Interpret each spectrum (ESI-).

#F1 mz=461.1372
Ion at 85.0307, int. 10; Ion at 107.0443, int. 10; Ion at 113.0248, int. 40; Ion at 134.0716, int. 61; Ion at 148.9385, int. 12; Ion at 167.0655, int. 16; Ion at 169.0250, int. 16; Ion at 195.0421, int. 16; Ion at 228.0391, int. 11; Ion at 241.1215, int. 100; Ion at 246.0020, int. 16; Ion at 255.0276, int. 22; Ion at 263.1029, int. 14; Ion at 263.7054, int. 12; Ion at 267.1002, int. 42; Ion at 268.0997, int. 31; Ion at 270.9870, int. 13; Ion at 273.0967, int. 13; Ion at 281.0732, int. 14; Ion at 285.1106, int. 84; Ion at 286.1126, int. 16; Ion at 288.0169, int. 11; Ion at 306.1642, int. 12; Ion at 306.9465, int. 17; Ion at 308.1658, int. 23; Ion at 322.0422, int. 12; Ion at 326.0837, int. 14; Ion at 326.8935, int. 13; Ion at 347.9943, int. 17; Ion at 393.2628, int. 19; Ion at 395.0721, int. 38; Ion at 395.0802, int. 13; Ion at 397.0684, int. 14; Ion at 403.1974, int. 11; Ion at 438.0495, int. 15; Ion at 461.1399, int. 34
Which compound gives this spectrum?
Mass differences fit C6H12O6 to 281.0732. Formula: undetermined. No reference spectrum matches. Observed at 5.5 min. Energy setting: 15.

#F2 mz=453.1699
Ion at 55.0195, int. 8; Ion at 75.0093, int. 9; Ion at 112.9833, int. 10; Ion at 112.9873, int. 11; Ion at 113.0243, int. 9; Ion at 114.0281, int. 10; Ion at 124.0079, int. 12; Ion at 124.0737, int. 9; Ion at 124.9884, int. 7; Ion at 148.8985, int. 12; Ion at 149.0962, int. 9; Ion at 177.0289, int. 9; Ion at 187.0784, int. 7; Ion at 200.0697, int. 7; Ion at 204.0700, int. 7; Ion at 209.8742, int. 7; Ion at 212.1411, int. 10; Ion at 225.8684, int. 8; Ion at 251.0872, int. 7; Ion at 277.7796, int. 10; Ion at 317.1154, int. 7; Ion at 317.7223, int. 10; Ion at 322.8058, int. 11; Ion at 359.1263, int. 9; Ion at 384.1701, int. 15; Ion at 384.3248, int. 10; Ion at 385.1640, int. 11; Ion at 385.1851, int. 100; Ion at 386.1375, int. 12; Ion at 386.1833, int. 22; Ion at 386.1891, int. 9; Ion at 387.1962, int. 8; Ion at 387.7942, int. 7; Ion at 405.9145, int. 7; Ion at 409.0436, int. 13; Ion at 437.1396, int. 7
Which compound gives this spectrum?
Formula: undetermined. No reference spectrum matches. Observed at 5.8 min. Energy setting: 15.

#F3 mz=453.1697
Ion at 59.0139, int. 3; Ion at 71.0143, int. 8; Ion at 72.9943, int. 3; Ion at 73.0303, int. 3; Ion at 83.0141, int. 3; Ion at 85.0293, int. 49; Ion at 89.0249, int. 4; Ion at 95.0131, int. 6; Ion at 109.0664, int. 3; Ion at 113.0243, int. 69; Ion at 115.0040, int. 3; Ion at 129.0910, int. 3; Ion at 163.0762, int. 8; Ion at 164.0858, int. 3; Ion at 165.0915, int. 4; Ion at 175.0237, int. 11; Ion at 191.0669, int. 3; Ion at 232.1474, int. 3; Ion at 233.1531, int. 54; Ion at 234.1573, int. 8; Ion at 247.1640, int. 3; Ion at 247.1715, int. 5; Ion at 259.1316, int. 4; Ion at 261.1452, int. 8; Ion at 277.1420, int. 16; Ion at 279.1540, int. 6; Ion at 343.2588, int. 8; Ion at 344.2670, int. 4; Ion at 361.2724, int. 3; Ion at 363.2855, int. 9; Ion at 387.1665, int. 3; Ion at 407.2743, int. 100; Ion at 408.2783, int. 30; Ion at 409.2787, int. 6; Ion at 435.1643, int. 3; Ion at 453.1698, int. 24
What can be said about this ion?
Formula: undetermined. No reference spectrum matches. Observed at 6.4 min. Energy setting: 15.

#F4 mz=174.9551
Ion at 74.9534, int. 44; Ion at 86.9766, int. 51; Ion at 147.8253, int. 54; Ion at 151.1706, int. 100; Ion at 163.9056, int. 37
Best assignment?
The ion is CH5O6P2-. This scan alone may not settle the call. Some main peaks are unassigned, so the spectrum may be mixed. Observed at 5.4 min. Energy setting: 15.

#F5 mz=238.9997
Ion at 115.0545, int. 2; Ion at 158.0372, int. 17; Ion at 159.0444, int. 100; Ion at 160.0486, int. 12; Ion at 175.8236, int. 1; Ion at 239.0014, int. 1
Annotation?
Best ion formula, uncertain: C8H8NaO5S-. Another ion of the same compound would help confirm this. Some main peaks are unassigned, so the spectrum may be mixed. Observed at 5.6 min. Energy setting: 15.

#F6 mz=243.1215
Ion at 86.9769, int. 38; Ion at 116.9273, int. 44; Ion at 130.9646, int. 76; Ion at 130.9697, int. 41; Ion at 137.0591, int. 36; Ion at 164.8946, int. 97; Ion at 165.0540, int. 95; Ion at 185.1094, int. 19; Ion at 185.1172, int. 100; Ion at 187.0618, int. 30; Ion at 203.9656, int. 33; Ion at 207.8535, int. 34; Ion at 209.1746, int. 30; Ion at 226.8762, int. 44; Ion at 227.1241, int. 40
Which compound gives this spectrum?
The ion is C12H19O5-. This scan alone may not settle the call. Some main peaks are unassigned, so the spectrum may be mixed. Observed at 5.3 min. Energy setting: 15.

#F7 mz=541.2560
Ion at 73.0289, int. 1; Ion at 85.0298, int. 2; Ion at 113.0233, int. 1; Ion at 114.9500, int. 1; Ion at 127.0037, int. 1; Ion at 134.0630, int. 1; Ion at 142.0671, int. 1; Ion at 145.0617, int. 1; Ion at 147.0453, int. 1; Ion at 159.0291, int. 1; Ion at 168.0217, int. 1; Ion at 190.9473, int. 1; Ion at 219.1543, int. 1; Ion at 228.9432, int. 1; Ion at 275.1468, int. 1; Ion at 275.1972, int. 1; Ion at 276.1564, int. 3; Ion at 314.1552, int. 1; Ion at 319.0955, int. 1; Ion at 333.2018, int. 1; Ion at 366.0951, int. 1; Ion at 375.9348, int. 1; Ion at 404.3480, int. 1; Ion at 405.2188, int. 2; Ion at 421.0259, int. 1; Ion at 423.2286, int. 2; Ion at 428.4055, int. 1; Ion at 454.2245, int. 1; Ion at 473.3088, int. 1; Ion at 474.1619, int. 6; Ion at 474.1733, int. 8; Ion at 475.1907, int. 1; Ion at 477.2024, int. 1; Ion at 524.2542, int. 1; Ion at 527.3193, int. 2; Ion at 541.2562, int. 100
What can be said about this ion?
Formula: undetermined. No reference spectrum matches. Observed at 5.9 min. Energy setting: 15.

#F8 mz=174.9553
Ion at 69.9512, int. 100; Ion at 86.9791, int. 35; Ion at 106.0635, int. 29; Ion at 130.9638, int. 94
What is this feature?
Best ion formula, uncertain: CH5O6P2-. This scan alone may not settle the call. Some main peaks are unassigned, so the spectrum may be mixed. The spectrum may be mixed. Observed at 5.6 min. Energy setting: 15.

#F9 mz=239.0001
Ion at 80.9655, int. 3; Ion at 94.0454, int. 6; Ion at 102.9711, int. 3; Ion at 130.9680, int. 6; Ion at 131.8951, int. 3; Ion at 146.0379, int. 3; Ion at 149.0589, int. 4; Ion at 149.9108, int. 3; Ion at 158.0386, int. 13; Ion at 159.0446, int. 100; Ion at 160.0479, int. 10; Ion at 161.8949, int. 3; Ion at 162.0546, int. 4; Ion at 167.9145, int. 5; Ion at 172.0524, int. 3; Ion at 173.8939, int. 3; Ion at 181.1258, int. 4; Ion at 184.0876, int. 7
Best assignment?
Likely formula C10H8O5S ([M-H]-, ion C10H7O5S-). Likely class: Naphthalenes. This scan alone may not settle the call. Estimated probability 0.92. Observed at 5.9 min. Energy setting: 15.
Assigned peaks: 159.0446: C10H7O2-

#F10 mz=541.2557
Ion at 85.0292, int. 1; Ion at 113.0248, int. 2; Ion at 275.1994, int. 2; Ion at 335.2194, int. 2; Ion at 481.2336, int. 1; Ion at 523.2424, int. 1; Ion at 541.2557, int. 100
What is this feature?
Mass differences fit C2H4O2 to 481.2336. Formula candidates: C29H37N2O8- (100% of fragment height). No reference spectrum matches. Observed at 6.2 min. Energy setting: 15.

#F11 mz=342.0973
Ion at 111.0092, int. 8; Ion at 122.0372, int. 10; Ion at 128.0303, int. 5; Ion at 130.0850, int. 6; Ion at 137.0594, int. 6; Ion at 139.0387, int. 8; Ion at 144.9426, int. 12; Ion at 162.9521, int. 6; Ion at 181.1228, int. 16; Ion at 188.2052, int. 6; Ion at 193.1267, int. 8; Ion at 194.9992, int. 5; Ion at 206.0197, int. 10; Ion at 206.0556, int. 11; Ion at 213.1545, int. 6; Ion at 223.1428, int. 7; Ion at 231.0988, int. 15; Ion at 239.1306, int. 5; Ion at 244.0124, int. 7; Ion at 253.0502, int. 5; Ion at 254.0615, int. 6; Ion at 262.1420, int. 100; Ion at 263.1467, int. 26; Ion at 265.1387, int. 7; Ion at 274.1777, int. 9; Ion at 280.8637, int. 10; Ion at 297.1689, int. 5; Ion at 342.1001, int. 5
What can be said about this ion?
Mass differences fit SO3 to 262.1420. Formula: undetermined. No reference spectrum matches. Observed at 5.4 min. Energy setting: 15.

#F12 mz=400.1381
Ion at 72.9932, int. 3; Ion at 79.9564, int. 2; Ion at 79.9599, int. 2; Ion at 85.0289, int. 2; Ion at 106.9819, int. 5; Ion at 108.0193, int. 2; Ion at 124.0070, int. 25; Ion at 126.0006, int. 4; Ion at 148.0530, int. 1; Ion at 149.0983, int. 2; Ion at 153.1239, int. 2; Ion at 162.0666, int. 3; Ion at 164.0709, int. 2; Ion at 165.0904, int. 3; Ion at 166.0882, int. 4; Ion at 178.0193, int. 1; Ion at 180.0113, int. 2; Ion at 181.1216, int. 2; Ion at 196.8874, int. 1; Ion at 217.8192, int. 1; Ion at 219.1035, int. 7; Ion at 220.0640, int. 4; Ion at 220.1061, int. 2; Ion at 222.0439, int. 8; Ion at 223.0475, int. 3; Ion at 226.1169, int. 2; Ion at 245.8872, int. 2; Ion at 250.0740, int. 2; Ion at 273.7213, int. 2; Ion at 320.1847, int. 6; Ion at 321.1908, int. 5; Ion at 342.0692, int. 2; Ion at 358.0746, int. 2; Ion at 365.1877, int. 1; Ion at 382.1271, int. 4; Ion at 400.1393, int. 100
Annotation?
Mass differences fit H2O to 382.1271. Formula candidates: C13H26N3O9S- (84% of fragment height). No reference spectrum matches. Observed at 5.7 min. Energy setting: 15.

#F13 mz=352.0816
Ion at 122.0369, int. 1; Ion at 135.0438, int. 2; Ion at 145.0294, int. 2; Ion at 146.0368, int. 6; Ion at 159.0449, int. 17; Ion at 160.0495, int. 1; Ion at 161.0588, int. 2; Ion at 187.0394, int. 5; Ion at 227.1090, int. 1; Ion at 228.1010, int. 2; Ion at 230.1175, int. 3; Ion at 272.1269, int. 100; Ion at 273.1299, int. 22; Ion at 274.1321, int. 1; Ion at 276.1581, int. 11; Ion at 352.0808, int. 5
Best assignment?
Mass differences fit SO3 to 272.1269. Formula candidates: C11H18N3O8S- (72% of fragment height). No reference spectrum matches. Observed at 6.5 min. Energy setting: 15.

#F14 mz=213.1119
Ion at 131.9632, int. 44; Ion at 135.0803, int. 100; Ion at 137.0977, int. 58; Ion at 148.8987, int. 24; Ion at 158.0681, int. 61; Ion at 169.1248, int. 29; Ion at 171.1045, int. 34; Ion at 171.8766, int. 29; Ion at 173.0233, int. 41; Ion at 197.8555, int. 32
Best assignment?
Best ion formula, uncertain: C11H17O4-. Some main peaks are unassigned, so the spectrum may be mixed. Observed at 6.5 min. Energy setting: 15.

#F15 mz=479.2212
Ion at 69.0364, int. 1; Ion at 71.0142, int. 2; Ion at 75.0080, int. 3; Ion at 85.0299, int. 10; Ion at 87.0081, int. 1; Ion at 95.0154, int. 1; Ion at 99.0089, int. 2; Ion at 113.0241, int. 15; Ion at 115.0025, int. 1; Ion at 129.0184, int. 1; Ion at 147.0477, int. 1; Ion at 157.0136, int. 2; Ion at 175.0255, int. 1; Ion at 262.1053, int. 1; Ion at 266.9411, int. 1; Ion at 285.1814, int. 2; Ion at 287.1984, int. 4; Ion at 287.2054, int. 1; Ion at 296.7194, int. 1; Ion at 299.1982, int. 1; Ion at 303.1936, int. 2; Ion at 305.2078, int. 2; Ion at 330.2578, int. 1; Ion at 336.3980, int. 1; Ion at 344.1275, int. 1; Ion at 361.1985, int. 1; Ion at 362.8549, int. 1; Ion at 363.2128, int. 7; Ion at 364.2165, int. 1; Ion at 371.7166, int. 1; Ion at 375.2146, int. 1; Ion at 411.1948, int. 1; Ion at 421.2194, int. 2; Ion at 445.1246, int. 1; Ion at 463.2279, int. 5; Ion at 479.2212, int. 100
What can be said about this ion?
Formula candidates: C24H35N2O6S- (93% of fragment height). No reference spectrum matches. Observed at 6.4 min. Energy setting: 15.

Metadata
Mass spectrometer: Waters SYNAPT G2-S
